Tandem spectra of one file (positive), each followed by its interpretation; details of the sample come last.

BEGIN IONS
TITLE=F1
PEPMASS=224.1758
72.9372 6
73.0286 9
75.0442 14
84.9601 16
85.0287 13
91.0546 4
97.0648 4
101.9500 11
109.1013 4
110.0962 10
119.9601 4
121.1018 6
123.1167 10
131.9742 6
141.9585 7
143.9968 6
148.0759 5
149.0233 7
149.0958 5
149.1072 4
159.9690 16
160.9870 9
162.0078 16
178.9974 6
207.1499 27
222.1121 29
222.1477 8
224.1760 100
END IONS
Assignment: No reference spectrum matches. No formula scored well. Precursor loses NH3 to 207.1499. Low-mass fragments fit 149.1072 C9H13N2+, 123.1167 C9H15+, 121.1018 C9H13+, 110.0962 C7H12N+, 109.1013 C8H13+, 91.0546 C7H7+. Eluted at 462 s.

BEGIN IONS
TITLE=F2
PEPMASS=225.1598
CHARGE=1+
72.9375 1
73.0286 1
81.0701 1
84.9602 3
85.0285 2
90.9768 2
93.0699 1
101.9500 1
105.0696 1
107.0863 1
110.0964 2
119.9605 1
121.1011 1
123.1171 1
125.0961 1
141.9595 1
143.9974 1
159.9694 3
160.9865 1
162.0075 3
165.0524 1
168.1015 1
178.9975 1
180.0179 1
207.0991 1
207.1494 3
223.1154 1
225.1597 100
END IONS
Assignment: Tentative composition C12H21N2O2+. Eluted at 462 s.

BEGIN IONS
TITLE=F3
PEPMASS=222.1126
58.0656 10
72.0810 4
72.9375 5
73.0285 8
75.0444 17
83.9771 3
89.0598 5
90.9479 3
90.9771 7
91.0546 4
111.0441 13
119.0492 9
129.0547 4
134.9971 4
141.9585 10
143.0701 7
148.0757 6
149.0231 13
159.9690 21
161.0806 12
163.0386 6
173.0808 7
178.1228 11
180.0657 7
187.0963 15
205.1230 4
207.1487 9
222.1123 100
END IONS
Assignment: Tentative composition C12H16NO3+. Eluted at 465 s.
Peak assignments: 222.1123 C12H16NO3+ precursor; 180.0657 C9H10NO3+ loss of C3H6; 178.1228 C11H16NO+ loss of CO2; 163.0386 C9H7O3+ loss of C3H9N; 149.0231 C8H5O3+ loss of C4H11N; 148.0757 C9H10NO+ loss of C3H6O2; 143.0701 C7H11O3+ loss of C5H5N; 129.0547 C6H9O3+ loss of C6H7N; 119.0492 C8H7O+; 111.0441 C6H7O2+; 91.0546 C7H7+; 75.0444 C3H7O2+; 73.0285 C3H5O2+; 72.0810 C4H10N+; 58.0656 C3H8N+

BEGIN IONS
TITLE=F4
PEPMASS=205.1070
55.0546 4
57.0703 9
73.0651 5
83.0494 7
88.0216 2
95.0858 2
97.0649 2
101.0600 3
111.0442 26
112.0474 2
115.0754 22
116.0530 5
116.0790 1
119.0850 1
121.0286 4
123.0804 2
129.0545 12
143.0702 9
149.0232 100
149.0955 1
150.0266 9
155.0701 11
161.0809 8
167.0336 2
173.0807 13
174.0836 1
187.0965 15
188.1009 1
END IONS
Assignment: Tentative composition C9H17O5+. Some main peaks are unassigned, so the spectrum may be mixed. Eluted at 466 s.

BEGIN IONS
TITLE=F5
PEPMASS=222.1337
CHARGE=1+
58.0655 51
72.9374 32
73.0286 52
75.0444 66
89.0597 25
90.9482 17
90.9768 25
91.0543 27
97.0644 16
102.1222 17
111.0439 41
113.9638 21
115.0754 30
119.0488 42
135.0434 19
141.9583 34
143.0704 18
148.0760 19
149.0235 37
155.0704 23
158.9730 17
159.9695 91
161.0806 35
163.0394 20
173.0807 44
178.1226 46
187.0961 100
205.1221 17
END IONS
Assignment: Tentative composition C9H20NO5+. Another ion of the same compound would help confirm this. Eluted at 466 s.
Peak assignments: 187.0961 C9H15O4+ loss of H2O + NH3; 173.0807 C8H13O4+ loss of CH7NO; 161.0806 C7H13O4+ loss of C2H7NO; 155.0704 C8H11O3+ loss of CH9NO2; 143.0704 C7H11O3+ loss of C2H9NO2; 119.0488 C8H7O+; 115.0754 C6H11O2+; 111.0439 C6H7O2+; 97.0644 C6H9O+; 91.0543 C7H7+; 89.0597 C4H9O2+; 75.0444 C3H7O2+; 73.0286 C3H5O2+

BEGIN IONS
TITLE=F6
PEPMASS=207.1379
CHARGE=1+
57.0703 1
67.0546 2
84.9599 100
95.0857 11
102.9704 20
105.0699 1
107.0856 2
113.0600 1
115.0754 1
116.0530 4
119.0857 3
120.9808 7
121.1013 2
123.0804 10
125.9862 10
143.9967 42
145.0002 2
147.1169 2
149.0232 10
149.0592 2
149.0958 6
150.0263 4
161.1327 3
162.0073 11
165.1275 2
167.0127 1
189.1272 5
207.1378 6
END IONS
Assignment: Tentative composition C13H19O2+. The call may need more than this one scan. Some main peaks are unassigned, so the spectrum may be mixed. Eluted at 468 s.

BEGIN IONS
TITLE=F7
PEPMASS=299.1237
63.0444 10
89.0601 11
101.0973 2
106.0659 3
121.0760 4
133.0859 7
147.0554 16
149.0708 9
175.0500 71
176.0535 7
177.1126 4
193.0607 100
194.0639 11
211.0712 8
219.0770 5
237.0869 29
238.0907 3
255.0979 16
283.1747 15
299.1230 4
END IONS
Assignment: [M+H]+ of C13H18N2O6; a weak lead is Cc1ccc(NC(=O)OCCO)cc1NC(=O)OCCO or something close to it. Likely class: Benzene and substituted derivatives. Eluted at 469 s.
Structure candidates for C13H18N2O6 [M+H]+, most likely first: Cc1ccc(NC(=O)OCCO)cc1NC(=O)OCCO, p=0.29; not listed, p=0.71
Peak assignments: 299.1230 C13H19N2O6+ precursor; 255.0979 C11H15N2O5+ loss of C2H4O; 237.0869 C11H13N2O4+ loss of C2H6O2; 219.0770 C11H11N2O3+ loss of C2H8O3; 211.0712 C9H11N2O4+ loss of C4H8O2; 193.0607 C9H9N2O3+; 149.0708 C8H9N2O+; 147.0554 C8H7N2O+; 133.0859 C6H13O3+; 121.0760 C7H9N2+; 89.0601 C4H9O2+; 63.0444 C2H7O2+

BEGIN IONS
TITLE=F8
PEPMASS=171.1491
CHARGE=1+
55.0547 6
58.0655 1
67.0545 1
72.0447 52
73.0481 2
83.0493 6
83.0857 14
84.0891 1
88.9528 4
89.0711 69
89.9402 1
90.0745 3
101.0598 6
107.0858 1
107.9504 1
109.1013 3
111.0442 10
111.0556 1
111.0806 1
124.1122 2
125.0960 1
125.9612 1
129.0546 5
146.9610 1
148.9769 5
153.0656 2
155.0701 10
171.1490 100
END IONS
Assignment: [M+H]+ of C9H18N2O; a weak lead is 3-Cyclohexyl-1,1-dimethylurea, CN(C)C(=O)NC1CCCCC1 or something close to it. Eluted at 469 s.
Structure candidates for C9H18N2O [M+H]+, most likely first: 3-Cyclohexyl-1,1-dimethylurea, CN(C)C(=O)NC1CCCCC1, p=0.40; not listed, p=0.60
Peak assignments: 171.1490 C9H19N2O+ precursor; 89.0711 C3H9N2O+ loss of C6H10; 83.0857 C6H11+ loss of C3H8N2O; 83.0493 C5H7O+ loss of C4H12N2; 72.0447 C3H6NO+ loss of C6H13N; 55.0547 C4H7+

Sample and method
Species: Mitragyna speciosa
Instrument: Q Exactive Plus
This injection: method: positive mode, Q Exactive Plus; strain: red vein; material: leaf
Study: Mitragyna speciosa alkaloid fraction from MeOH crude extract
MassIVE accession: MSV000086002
